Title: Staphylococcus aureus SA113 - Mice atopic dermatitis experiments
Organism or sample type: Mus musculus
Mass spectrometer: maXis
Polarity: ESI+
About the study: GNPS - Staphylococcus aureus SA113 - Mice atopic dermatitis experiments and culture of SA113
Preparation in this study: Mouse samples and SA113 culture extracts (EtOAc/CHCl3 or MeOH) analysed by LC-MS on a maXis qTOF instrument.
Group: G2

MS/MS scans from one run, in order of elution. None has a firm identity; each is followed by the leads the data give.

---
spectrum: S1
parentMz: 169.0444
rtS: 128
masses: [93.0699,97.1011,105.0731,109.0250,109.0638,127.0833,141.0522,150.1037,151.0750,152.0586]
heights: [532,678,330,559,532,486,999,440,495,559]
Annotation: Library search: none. Formula: undetermined. Losses from the precursor: CO to 141.0522, C2H4O2 to 109.0250.

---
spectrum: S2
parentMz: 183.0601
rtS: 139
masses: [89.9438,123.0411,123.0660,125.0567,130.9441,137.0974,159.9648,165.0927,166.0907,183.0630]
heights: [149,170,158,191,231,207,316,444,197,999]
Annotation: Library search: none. Formula: undetermined. Losses from the precursor: C2H4O2 to 123.0411.

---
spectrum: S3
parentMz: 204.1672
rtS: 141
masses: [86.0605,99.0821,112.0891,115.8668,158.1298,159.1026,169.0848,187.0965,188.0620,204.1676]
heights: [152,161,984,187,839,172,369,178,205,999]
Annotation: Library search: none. Formula: undetermined.

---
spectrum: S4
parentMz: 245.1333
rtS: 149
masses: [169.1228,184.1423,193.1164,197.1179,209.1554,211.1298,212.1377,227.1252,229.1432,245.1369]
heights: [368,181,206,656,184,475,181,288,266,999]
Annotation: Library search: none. Formula: undetermined. Losses from the precursor: H2O to 227.1252.

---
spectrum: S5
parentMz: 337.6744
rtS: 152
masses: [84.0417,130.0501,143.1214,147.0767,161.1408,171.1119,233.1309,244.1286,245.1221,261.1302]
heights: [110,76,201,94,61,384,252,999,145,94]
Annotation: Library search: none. Formula: undetermined.

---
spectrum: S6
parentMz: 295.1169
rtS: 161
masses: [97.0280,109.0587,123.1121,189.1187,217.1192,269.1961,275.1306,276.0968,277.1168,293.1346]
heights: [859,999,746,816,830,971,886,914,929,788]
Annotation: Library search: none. Formula: undetermined.

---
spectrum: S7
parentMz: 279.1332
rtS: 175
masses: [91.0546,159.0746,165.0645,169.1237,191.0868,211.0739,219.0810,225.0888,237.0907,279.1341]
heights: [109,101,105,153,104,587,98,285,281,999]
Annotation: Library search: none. Formula: undetermined. Losses from the precursor: C3H6 to 237.0907, C5H8 to 211.0739. By mass alone: 91.0546 C7H7+.

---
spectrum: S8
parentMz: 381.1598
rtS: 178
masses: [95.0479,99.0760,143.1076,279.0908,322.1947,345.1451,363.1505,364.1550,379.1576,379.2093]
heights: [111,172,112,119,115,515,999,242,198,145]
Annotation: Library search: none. Formula: undetermined. Losses from the precursor: H2O to 363.1505.

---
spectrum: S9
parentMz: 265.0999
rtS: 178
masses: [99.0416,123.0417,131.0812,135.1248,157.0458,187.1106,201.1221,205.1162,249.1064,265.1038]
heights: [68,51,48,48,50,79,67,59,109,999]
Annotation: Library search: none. Formula: undetermined.

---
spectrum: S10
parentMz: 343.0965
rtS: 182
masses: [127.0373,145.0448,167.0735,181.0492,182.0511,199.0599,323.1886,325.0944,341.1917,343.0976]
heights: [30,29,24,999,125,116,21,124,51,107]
ion: [null,null,null,"C9H9O4+",null,"C9H11O5+",null,"C15H17O8+",null,null]
Annotation: [M+H-H2O]+ of C15H20O10; a weak lead is COc1cc(C(=O)OCC2OC(O)C(O)C(O)C2O)cc(OC)c1O or something close to it.
Structure candidates for C15H20O10 [M+H-H2O]+, most likely first: COc1cc(C(=O)OCC2OC(O)C(O)C(O)C2O)cc(OC)c1O: 52% | Benzoic acid + 1O, 2MeO, O-Hex, COc1cc(C(=O)OC2OC(CO)C(O)C(O)C2O)cc(OC)c1O: 5% | none of these: 43%

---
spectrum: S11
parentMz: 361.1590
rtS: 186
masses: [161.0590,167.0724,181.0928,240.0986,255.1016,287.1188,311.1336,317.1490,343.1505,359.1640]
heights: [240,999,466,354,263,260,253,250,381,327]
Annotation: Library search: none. Formula: undetermined. Losses from the precursor: H2O to 343.1505.

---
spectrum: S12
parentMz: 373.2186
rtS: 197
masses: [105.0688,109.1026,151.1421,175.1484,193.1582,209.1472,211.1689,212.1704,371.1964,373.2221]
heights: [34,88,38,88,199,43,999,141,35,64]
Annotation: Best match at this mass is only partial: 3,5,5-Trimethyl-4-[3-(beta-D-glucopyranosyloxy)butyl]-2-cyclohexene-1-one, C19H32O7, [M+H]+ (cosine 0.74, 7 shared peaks). Formula: undetermined. Losses from the precursor: C6H10O5 to 211.1689, C6H12O6 to 193.1582. By mass alone: 109.1026 C8H13+.

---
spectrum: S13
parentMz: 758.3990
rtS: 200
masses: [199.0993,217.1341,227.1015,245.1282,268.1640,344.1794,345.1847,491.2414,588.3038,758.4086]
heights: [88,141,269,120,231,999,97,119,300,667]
ion: ["C11H11N4+","C13H17N2O+",null,"C14H17N2O2+",null,null,null,null,null,"precursor"]
Annotation: Likely formula C37H55N7O10 ([M+H]+, ion C37H56N7O10+). Likely class: Carboxylic acids and derivatives.
Structure candidates for C37H55N7O10 [M+H]+, most likely first: CC(NC(=O)C(N)C(C)C)C(=O)N1CCCC1C(=O)NC(Cc1ccccc1)C(=O)N1CCCC1C(=O)NC(CCC(=O)O)C(=O)NC(C(=O)O)C(C)C (in silico): 22% | none of these: 78%

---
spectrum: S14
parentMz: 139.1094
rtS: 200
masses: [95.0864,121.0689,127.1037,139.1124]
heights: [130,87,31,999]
ion: ["C7H11+",null,null,"precursor"]
Annotation: Best ion formula, uncertain: C9H15O+.
Structure candidates for C9H14O [M+H]+, most likely first: Trans,cis-2,6-Nonadienal, CCC=CCCC=CC=O: 27% | none of these: 73%

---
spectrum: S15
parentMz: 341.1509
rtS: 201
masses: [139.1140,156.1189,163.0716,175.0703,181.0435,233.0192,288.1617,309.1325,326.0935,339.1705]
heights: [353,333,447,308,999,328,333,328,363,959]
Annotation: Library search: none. Formula: undetermined.

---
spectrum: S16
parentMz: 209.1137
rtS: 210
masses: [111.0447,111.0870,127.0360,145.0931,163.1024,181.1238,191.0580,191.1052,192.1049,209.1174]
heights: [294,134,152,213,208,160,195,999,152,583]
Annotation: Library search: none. Candidate ion formulas, none certain: C12H17O3+ 0.49. Losses from the precursor: H2O to 191.1052.

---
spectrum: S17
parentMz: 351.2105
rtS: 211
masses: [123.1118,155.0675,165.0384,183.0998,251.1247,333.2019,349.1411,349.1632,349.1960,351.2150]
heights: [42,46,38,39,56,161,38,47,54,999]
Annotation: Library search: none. Candidate ion formulas, none certain: C15H31N2O7+ 0.54. The first would be C15H30N2O7 as [M+H]+. If C15H31N2O7+: assigned ions: 333.2019 C15H29N2O6+, 251.1247 C9H19N2O6+, 183.0998 C5H15N2O5+, 165.0384 C5H9O6+, 155.0675 C3H11N2O5+. Losses from the precursor: H2O to 333.2019.

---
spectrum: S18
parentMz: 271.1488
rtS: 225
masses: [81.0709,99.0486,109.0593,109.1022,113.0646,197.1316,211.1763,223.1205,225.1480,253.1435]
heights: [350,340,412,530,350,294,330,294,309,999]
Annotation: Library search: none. Formula: undetermined. By mass alone: 109.1022 C8H13+, 81.0709 C6H9+.

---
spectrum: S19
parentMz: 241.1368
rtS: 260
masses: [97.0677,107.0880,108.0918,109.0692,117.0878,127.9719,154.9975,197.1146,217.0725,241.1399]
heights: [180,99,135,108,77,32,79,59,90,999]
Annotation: Best ion formula, uncertain: C11H22NaO4+. This ion alone may not settle the call.

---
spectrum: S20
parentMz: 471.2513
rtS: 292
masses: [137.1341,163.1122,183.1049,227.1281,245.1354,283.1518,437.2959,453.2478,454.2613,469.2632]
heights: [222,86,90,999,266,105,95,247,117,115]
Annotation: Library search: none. Candidate ion formulas, none certain: C19H39N2O11+ 0.09. Losses from the precursor: H2O to 453.2478. By mass alone: 137.1341 C10H17+.

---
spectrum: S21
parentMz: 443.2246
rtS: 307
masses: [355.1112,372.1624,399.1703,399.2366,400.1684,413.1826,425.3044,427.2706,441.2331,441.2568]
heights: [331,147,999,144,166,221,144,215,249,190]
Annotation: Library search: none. Formula: undetermined. Losses from the precursor: CO2 to 399.2366.

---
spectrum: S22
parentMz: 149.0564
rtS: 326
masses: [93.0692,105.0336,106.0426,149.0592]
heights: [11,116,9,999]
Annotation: Best ion formula, uncertain: C7H10NaO2+. A better scan would help confirm this.

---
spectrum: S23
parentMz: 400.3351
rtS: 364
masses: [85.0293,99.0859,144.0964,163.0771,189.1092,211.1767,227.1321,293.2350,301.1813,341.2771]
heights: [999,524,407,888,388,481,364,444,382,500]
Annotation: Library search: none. Formula: undetermined. By mass alone: 85.0293 C4H5O2+.

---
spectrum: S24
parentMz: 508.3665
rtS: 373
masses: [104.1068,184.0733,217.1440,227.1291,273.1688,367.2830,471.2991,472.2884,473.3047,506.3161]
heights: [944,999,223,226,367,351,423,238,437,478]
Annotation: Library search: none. Formula: undetermined. By mass alone: 104.1068 C5H14NO+.

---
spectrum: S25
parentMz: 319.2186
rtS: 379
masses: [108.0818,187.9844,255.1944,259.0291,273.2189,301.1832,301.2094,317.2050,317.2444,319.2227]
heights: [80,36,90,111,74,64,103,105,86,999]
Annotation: Ion formula C18H32NaO3+; adduct and structure open. This ion alone may not settle the call.

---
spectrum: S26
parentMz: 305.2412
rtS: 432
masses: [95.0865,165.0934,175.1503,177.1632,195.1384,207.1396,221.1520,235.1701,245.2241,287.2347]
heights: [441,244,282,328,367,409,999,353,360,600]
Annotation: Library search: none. Candidate ion formulas, none certain: C15H33N2O4+ 0.17. Losses from the precursor: H2O to 287.2347, C2H4O2 to 245.2241. By mass alone: 95.0865 C7H11+.

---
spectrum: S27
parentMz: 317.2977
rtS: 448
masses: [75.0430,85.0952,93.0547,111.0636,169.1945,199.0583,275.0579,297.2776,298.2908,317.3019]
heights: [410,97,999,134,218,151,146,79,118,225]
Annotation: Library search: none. Formula: undetermined. By mass alone: 169.1945 C12H25+, 93.0547 C3H9O3+, 75.0430 C3H7O2+.

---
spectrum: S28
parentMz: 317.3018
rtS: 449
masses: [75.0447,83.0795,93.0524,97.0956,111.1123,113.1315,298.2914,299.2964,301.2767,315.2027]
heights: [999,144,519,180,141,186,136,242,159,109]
ion: ["C3H7O2+",null,null,null,null,"C8H17+",null,"C19H39O2+","C18H37O3+",null]
Annotation: Likely formula C19H40O3 ([M+H]+, ion C19H41O3+).

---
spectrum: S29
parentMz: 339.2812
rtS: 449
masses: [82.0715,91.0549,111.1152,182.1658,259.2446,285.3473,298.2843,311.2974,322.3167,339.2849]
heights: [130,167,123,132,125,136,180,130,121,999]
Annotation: Best ion formula, uncertain: C19H40NaO3+. This ion alone may not settle the call.
